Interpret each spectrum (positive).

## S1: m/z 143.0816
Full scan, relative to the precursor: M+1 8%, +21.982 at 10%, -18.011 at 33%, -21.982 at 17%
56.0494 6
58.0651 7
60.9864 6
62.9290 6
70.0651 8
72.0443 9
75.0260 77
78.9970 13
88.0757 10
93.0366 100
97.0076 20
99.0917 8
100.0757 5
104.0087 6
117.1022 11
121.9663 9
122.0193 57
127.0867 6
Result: Composition C6H11N2O2+; not identified further. This scan alone may not settle the call. Much of the strong signal is not assigned to this ion. RT 5.4 min. Collision energy 35.

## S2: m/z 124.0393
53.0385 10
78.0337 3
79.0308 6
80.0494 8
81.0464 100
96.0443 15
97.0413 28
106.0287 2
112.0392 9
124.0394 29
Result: C6H6NO2+; most likely C6H5NO2 as [M+H]+. No structure assigned. The spectrum may be mixed. RT 5.5 min. Collision energy 35.

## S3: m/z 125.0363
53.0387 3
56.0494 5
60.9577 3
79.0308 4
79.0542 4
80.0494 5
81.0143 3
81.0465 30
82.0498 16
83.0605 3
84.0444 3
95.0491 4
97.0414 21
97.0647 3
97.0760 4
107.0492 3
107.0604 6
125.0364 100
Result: Ion formula probably C5H10KO+. Another ion of the same compound would help confirm this. The spectrum may be mixed. RT 5.5 min. Collision energy 35.

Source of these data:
Species: Homo sapiens
Mass spectrometer: Thermo Orbitrap Fusion Lumos Tribrid
Clinical group: leukemia
Material: pre-infusion CD19 CAR-T cells
Method: reversed-phase positive mode
This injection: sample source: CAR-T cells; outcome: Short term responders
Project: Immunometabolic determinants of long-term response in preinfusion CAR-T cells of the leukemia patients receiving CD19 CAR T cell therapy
